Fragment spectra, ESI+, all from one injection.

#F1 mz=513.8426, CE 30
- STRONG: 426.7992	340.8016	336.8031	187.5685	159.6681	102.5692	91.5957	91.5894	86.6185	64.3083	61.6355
Likely inorganic or metal-containing ion. Confidence 0.80. It comes off at 47.3 min.

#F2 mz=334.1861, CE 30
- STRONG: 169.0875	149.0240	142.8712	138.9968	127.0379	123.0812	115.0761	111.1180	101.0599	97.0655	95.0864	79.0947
Ion formula probably C15H28NO7+. This spectrum alone may not be enough to confirm it. Confidence 0.83. It comes off at 47.2 min.

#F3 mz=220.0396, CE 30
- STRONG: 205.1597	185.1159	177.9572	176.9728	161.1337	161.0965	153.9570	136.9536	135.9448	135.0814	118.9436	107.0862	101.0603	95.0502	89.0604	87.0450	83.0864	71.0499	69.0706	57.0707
Formula: undetermined. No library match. It comes off at 47.3 min.

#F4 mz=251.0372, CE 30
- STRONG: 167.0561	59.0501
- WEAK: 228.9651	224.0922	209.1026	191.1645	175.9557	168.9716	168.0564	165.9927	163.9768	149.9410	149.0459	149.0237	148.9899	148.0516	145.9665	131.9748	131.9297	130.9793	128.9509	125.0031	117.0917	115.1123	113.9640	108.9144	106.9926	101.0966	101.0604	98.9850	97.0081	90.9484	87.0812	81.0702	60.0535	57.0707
Formula: undetermined. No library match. The spectrum may be mixed. It comes off at 47.3 min.

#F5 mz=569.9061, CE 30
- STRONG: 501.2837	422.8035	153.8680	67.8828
Likely inorganic or metal-containing ion. Confidence 0.65. It comes off at 47.4 min.

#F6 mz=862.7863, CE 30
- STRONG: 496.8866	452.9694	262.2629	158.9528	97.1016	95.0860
Ion formula probably C54H104NO6+. Much of the strong signal is not assigned to this ion. It comes off at 47.3 min.

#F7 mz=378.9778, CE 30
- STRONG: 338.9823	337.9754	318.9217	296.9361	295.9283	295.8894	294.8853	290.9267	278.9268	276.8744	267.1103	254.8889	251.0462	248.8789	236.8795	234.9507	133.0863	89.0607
Likely inorganic or metal-containing ion. Confidence 0.80. The spectrum may be mixed. It comes off at 47.4 min.

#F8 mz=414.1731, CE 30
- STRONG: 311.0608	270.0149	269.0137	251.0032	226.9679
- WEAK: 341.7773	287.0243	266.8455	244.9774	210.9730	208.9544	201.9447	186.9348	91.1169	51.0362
Likely iron adduct ion: FeC16H38O6S+. Confidence 0.77. It comes off at 47.3 min.

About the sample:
Study organism: Reticulitermes speratus
Instrument: Q Exactive
Run details: isolate: QF_MT552; tissue: Queen food; organism: Reticulitermes speratus
